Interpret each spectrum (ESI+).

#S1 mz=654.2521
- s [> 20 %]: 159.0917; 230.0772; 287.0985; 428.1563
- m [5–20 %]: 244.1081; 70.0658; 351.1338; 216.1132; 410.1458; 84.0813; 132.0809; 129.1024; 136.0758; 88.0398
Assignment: Fragments with one fitting formula: 159.0917 C10H11N2+, 136.0758 C8H10NO+, 132.0809 C9H10N+, 88.0398 C3H6NO2+, 84.0813 C5H10N+, 70.0658 C4H8N+. Possible markers: 159.0917 (tryptophan immonium), 70.0658 (proline immonium). Observed at 10.6 min.

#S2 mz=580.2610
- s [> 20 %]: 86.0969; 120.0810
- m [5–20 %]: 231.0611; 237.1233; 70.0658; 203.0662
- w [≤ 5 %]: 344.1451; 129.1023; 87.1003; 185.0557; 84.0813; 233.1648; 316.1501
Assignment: Fragments with one fitting formula: 120.0810 C8H10N+, 86.0969 C5H12N+, 70.0658 C4H8N+. Possible markers: 120.0810 (phenylalanine immonium), 86.0969 (leucine or isoleucine immonium). Observed at 11.3 min.

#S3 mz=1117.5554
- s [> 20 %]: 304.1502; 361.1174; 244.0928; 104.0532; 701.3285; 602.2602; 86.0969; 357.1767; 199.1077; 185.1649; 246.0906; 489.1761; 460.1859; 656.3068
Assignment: Fragments with one fitting formula: 86.0969 C5H12N+. Possible markers: 86.0969 (leucine or isoleucine immonium). Observed at 11.2 min.

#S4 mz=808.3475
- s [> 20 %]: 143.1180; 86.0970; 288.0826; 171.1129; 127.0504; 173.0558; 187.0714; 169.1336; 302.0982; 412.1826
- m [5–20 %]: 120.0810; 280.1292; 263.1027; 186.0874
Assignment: Fragments with one fitting formula: 173.0558 C6H9N2O4+, 171.1129 C8H15N2O2+, 169.1336 C9H17N2O+, 143.1180 C7H15N2O+, 127.0504 C5H7N2O2+, 120.0810 C8H10N+, 86.0970 C5H12N+. Possible markers: 120.0810 (phenylalanine immonium), 86.0970 (leucine or isoleucine immonium). Observed at 10.5 min.

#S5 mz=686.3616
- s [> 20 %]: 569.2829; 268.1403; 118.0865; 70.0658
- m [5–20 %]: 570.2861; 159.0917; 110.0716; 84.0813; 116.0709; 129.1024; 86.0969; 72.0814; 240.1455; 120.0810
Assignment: Fragments with one fitting formula: 159.0917 C10H11N2+, 120.0810 C8H10N+, 118.0865 C5H12NO2+, 116.0709 C5H10NO2+, 110.0716 C5H8N3+, 86.0969 C5H12N+, 84.0813 C5H10N+, 72.0814 C4H10N+, 70.0658 C4H8N+. Possible markers: 159.0917 (tryptophan immonium), 70.0658 (proline immonium). Observed at 11.4 min.

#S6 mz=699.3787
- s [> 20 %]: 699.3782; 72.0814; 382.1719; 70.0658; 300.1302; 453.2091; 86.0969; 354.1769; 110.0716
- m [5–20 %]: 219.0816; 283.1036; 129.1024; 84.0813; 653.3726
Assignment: Candidate ion formulas, none certain: C38H48FN8O4+, score 0.86. If right, neutral C38H47FN8O4, [M+H]+. Under C38H48FN8O4+: peaks explained: 653.3726 C37H46FN8O2+, 453.2091 C28H26FN4O+, 382.1719 C25H21FN3+, 110.0716 C5H8N3+, 86.0969 C5H12N+, 84.0813 C5H10N+, 72.0814 C4H10N+, 70.0658 C4H8N+. Observed at 10.5 min.

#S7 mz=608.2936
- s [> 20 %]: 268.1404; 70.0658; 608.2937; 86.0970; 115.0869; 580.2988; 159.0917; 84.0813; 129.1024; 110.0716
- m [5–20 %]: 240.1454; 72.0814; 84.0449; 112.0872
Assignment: Likely formula C29H37N9O6 ([M+H]+, ion C29H38N9O6+). Observed at 11.5 min.
Fragment ions: m/z 70.0658 C4H8N+; m/z 72.0814 C4H10N+; m/z 84.0449 C4H6NO+; m/z 84.0813 C5H10N+; m/z 86.0970 C5H12N+; m/z 110.0716 C5H8N3+; m/z 112.0872 C5H10N3+; m/z 115.0869 C5H11N2O+; m/z 159.0917 C10H11N2+; m/z 268.1404 C11H18N5O3+; m/z 608.2937 precursor
Candidates for C29H37N9O6 [M+H]+, with the chance of each: N=C(N)NCCCC(NC(=O)C1CCC(=O)N1)C(=O)NC(Cc1c[nH]c2ccccc12)C(=O)N1CCCC1C(=O)N=CC=O (in silico): 0.10; other: 0.90

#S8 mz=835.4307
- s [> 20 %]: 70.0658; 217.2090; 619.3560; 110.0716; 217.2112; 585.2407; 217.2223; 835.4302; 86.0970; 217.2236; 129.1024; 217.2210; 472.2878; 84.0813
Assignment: Fragments with one fitting formula: 110.0716 C5H8N3+, 86.0970 C5H12N+, 84.0813 C5H10N+, 70.0658 C4H8N+. Possible markers: 110.0716 (histidine immonium), 86.0970 (leucine or isoleucine immonium), 84.0813 (lysine or pipecolate immonium). Observed at 10.9 min.

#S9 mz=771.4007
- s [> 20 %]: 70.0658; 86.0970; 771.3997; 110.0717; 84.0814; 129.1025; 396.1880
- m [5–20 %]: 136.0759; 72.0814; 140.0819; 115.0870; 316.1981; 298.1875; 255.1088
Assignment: Fragments with one fitting formula: 140.0819 C6H10N3O+, 136.0759 C8H10NO+, 115.0870 C5H11N2O+, 110.0717 C5H8N3+, 86.0970 C5H12N+, 84.0814 C5H10N+, 72.0814 C4H10N+, 70.0658 C4H8N+. Possible markers: 136.0759 (tyrosine immonium), 110.0717 (histidine immonium), 86.0970 (leucine or isoleucine immonium). Observed at 12.4 min.

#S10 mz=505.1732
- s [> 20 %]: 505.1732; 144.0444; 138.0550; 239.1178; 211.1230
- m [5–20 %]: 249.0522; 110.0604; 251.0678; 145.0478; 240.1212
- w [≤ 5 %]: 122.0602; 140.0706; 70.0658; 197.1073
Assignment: Fragments with one fitting formula: 144.0444 C9H6NO+, 138.0550 C7H8NO2+, 110.0604 C6H8NO+. Observed at 11.2 min.

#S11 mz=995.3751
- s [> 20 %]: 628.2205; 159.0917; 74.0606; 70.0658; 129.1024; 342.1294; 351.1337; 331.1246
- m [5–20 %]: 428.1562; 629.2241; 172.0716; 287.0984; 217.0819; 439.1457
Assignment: Fragments with one fitting formula: 159.0917 C10H11N2+, 74.0606 C3H8NO+, 70.0658 C4H8N+. Possible markers: 159.0917 (tryptophan immonium), 70.0658 (proline immonium). Observed at 12.1 min.

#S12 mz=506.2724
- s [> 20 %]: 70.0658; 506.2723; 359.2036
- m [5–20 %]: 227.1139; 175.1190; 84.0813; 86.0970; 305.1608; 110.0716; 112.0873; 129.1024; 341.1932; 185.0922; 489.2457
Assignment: Fragments with one fitting formula: 112.0873 C5H10N3+, 110.0716 C5H8N3+, 86.0970 C5H12N+, 84.0813 C5H10N+, 70.0658 C4H8N+. Possible markers: 70.0658 (proline immonium). Observed at 10.6 min.

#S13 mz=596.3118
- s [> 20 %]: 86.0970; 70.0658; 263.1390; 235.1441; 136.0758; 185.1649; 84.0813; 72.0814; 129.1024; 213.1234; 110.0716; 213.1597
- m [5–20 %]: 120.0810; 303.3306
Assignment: Fragments with one fitting formula: 136.0758 C8H10NO+, 120.0810 C8H10N+, 110.0716 C5H8N3+, 86.0970 C5H12N+, 84.0813 C5H10N+, 72.0814 C4H10N+, 70.0658 C4H8N+. Possible markers: 136.0758 (tyrosine immonium), 110.0716 (histidine immonium), 86.0970 (leucine or isoleucine immonium). Candidate ion formulas, none certain: C36H42N3O5+, score 0.17. Observed at 12.5 min.

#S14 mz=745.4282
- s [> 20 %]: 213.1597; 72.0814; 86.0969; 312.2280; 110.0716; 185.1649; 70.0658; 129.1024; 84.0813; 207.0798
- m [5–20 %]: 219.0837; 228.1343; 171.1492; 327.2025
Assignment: Fragments with one fitting formula: 171.1492 C9H19N2O+, 110.0716 C5H8N3+, 86.0969 C5H12N+, 84.0813 C5H10N+, 72.0814 C4H10N+, 70.0658 C4H8N+. Possible markers: 110.0716 (histidine immonium), 86.0969 (leucine or isoleucine immonium), 84.0813 (lysine or pipecolate immonium). Observed at 12.1 min.

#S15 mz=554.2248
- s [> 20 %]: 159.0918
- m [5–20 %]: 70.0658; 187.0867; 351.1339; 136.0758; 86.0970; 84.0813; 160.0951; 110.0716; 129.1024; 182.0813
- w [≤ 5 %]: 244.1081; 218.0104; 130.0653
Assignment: Fragments with one fitting formula: 159.0918 C10H11N2+, 136.0758 C8H10NO+, 110.0716 C5H8N3+, 86.0970 C5H12N+, 84.0813 C5H10N+, 70.0658 C4H8N+. Possible markers: 159.0918 (tryptophan immonium), 70.0658 (proline immonium). Observed at 11.2 min.

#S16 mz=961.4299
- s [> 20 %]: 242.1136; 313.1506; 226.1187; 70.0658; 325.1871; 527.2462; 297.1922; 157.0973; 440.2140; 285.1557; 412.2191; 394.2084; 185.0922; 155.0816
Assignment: Fragments with one fitting formula: 157.0973 C7H13N2O2+, 155.0816 C7H11N2O2+, 70.0658 C4H8N+. Possible markers: 70.0658 (proline immonium). Observed at 10.6 min.

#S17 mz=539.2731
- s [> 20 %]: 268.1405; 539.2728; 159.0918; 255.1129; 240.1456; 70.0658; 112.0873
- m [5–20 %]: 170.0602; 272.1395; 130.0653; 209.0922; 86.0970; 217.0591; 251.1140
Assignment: Fragments with one fitting formula: 159.0918 C10H11N2+, 130.0653 C9H8N+, 112.0873 C5H10N3+, 86.0970 C5H12N+, 70.0658 C4H8N+. Possible markers: 159.0918 (tryptophan immonium), 130.0653 (indole methylene), 70.0658 (proline immonium). Observed at 12.7 min.

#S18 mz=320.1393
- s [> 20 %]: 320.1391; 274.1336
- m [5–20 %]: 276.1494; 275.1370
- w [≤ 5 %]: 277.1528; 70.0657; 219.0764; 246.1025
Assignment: Best ion formula, uncertain: C19H18N3O2+. Observed at 11.5 min.

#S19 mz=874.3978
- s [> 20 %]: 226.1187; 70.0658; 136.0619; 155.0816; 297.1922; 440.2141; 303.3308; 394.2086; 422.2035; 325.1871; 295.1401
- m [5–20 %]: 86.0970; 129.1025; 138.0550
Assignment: Fragments with one fitting formula: 155.0816 C7H11N2O2+, 138.0550 C7H8NO2+, 136.0619 C5H6N5+, 86.0970 C5H12N+, 70.0658 C4H8N+. Possible markers: 136.0619 (protonated adenine), 86.0970 (leucine or isoleucine immonium), 70.0658 (proline immonium). Observed at 10.6 min.

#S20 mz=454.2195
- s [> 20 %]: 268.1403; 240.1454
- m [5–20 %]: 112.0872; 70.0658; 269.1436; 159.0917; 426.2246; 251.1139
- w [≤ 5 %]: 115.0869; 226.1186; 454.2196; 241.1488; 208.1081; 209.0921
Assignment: Fragments with one fitting formula: 159.0917 C10H11N2+, 112.0872 C5H10N3+, 70.0658 C4H8N+. Observed at 11.2 min.

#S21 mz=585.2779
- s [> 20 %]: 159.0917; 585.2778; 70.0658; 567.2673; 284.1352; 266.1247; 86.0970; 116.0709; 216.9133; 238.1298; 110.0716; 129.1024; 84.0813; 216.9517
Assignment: Best ion formula, uncertain: C27H37N8O7+. Observed at 11.6 min.
Fragment ions: m/z 70.0658 C4H8N+; m/z 84.0813 C5H10N+; m/z 86.0970 C5H12N+; m/z 110.0716 C5H8N3+; m/z 116.0709 C5H10NO2+; m/z 159.0917 C10H11N2+; m/z 585.2778 precursor

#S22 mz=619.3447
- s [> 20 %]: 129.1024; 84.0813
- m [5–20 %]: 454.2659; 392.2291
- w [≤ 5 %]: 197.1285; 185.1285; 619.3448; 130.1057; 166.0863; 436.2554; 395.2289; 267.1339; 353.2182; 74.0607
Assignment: Best ion formula, uncertain: C30H47N6O8+. The call may need more than this one scan. Observed at 11.2 min.
Fragment ions: m/z 84.0813 C5H10N+; m/z 185.1285 C9H17N2O2+; m/z 197.1285 C10H17N2O2+; m/z 392.2291 C18H34NO8+; m/z 619.3448 precursor

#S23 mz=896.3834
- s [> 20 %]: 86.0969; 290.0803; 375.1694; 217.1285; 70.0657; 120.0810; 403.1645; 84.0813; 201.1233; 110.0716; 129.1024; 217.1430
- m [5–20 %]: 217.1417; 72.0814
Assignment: Fragments with one fitting formula: 120.0810 C8H10N+, 110.0716 C5H8N3+, 86.0969 C5H12N+, 84.0813 C5H10N+, 72.0814 C4H10N+, 70.0657 C4H8N+. Possible markers: 120.0810 (phenylalanine immonium), 110.0716 (histidine immonium), 86.0969 (leucine or isoleucine immonium). Observed at 12.3 min.

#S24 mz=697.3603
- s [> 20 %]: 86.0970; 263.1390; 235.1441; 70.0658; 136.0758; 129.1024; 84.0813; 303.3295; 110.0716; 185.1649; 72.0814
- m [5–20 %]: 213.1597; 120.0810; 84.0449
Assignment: Fragments with one fitting formula: 136.0758 C8H10NO+, 120.0810 C8H10N+, 110.0716 C5H8N3+, 86.0970 C5H12N+, 84.0813 C5H10N+, 84.0449 C4H6NO+, 72.0814 C4H10N+, 70.0658 C4H8N+. Possible markers: 136.0758 (tyrosine immonium), 120.0810 (phenylalanine immonium), 110.0716 (histidine immonium). Observed at 11.7 min.

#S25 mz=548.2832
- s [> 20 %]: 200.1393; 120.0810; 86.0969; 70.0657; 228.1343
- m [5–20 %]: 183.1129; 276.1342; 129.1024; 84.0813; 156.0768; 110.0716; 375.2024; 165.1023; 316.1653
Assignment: Fragments with one fitting formula: 165.1023 C9H13N2O+, 156.0768 C6H10N3O2+, 120.0810 C8H10N+, 110.0716 C5H8N3+, 86.0969 C5H12N+, 84.0813 C5H10N+, 70.0657 C4H8N+. Possible markers: 120.0810 (phenylalanine immonium), 86.0969 (leucine or isoleucine immonium), 84.0813 (lysine or pipecolate immonium). Observed at 12.1 min.

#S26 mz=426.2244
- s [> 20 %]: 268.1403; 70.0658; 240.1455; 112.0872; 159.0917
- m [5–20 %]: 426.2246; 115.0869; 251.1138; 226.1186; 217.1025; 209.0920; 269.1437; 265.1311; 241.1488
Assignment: Best ion formula, uncertain: C21H28N7O3+. Observed at 11.3 min.
Fragment ions: m/z 70.0658 C4H8N+; m/z 112.0872 C5H10N3+; m/z 115.0869 C5H11N2O+; m/z 159.0917 C10H11N2+; m/z 209.0920 C10H13N2O3+; m/z 226.1186 C10H16N3O3+; m/z 240.1455 C10H18N5O2+; m/z 251.1138 C11H15N4O3+; m/z 265.1311 C12H17N4O3+; m/z 268.1403 C11H18N5O3+; m/z 426.2246 precursor

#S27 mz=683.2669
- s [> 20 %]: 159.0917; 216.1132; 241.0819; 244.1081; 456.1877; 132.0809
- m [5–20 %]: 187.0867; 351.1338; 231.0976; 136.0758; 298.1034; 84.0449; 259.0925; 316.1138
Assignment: [M+H]+ of C32H38N6O11; a weak lead is NC(CCC(=O)O)C(=O)NC(Cc1c[nH]c2ccccc12)C(=O)NC(CCC(=O)O)C(=O)NC(Cc1ccc(O)cc1)C(=O)NCC(=O)O or something close to it. Observed at 11.1 min.
Fragment ions: m/z 84.0449 C4H6NO+; m/z 132.0809 C9H10N+; m/z 136.0758 C8H10NO+; m/z 159.0917 C10H11N2+; m/z 187.0867 C11H11N2O+; m/z 216.1132 C12H14N3O+; m/z 231.0976 C9H15N2O5+; m/z 241.0819 C10H13N2O5+; m/z 244.1081 C13H14N3O2+; m/z 259.0925 C10H15N2O6+; m/z 298.1034 C12H16N3O6+; m/z 351.1338 C18H17N5O3+•; m/z 456.1877 C21H30NO10+

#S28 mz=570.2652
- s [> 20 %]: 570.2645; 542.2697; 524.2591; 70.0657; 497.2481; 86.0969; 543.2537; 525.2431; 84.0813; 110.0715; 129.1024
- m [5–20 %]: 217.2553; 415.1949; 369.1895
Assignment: Fragments with one fitting formula: 110.0715 C5H8N3+, 86.0969 C5H12N+, 84.0813 C5H10N+, 70.0657 C4H8N+. Possible markers: 110.0715 (histidine immonium), 86.0969 (leucine or isoleucine immonium), 84.0813 (lysine or pipecolate immonium). Observed at 12.1 min.

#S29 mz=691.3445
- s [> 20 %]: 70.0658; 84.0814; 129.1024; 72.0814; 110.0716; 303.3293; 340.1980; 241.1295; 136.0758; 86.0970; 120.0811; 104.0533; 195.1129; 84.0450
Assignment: Fragments with one fitting formula: 136.0758 C8H10NO+, 120.0811 C8H10N+, 110.0716 C5H8N3+, 86.0970 C5H12N+, 84.0814 C5H10N+, 84.0450 C4H6NO+, 72.0814 C4H10N+, 70.0658 C4H8N+. Possible markers: 136.0758 (tyrosine immonium), 120.0811 (phenylalanine immonium), 110.0716 (histidine immonium). Observed at 10.5 min.

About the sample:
Organism or sample type: Vipera
MS platform: Q Exactive HF
Preparation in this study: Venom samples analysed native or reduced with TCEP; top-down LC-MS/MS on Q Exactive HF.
This injection: material: venom; treatment: reduced with TCEP
Title: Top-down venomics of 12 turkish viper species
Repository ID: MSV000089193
